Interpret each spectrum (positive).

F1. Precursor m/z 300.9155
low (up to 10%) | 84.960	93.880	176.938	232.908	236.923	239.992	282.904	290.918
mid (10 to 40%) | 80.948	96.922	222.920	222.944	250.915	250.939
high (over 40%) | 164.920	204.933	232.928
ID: Reads as inorganic or metal-containing ion. Observed at 0.2 min.

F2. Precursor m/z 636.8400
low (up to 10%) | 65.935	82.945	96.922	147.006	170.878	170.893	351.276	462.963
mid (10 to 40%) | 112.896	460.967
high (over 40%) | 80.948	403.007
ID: Reads as inorganic or metal-containing ion. Observed at 0.3 min.

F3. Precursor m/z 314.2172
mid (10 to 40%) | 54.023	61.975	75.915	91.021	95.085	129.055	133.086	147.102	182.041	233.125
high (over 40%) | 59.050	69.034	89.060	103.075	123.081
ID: C13H32NO7+; most likely C13H28O7 as [M+NH4]+. No structure assigned. Observed at 2.5 min.
Chance of each structure for C13H28O7 [M+NH4]+: hexaethylene glycol monomethyl ether, COCCOCCOCCOCCOCCOCCO (0.39) | COCCOCCOCCOCCOCOCCOC (0.05) | other (0.56)
Fragment ions: 147.102: C7H15O3+ loss of C6H17NO4 | 133.086: C6H13O3+ loss of C7H19NO4 | 129.055: C6H9O3+ loss of C7H23NO4 | 123.081: C8H11O+ loss of C5H21NO6 | 103.075: C5H11O2+ | 95.085: C7H11+ | 89.060: C4H9O2+ | 69.034: C4H5O+ | 59.050: C3H7O+

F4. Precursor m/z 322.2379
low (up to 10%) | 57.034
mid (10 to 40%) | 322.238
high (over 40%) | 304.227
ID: Ion formula C19H32NO3+; adduct and structure open. A better scan would help confirm this. Observed at 4.4 min.
Chance of each structure for C19H31NO3 [M+H]+: CCCCCCCCC1CCC(O)c2[nH]c(C)c(OC)c(=O)c21 (0.14) | CCCCCCCCC1CCCc2[nH]c(CO)c(OC)c(=O)c21 (0.04) | other (0.82)
Fragment ions: 322.238: C19H32NO3+ precursor | 304.227: C19H30NO2+ loss of H2O | 57.034: C3H5O+

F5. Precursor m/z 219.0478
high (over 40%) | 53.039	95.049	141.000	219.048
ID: [M+H]+ of C12H10O2S, probably Diphenylsulfone, O=S(=O)(c1ccccc1)c1ccccc1. Observed at 4.7 min.
Chance of each structure for C12H10O2S [M+H]+: Diphenylsulfone, O=S(=O)(c1ccccc1)c1ccccc1 (0.88) | other (0.12)
Fragment ions: 219.048: C12H11O2S+ precursor | 141.000: C6H5O2S+ (*S(=O)(=O)c1ccccc1) | 95.049: C6H7O+ loss of C6H4OS | 53.039: C4H5+ loss of C8H6O2S

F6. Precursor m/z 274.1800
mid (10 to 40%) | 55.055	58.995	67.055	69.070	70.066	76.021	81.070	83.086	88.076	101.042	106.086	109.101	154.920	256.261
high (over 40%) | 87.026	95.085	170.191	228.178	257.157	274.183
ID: Ion formula C17H24NO2+; adduct and structure open. Observed at 5.2 min.

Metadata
Sample origin: Homo sapiens
MS platform: Q Exactive
Clinical group: sleep deprivation
Sampling clock time: 17:20
Material: blood plasma
Extract: methanol-water (4:1)
Method: C18 positive mode Q Exactive
Time: Visit1
Study: ONR Primary - Human-Plasma
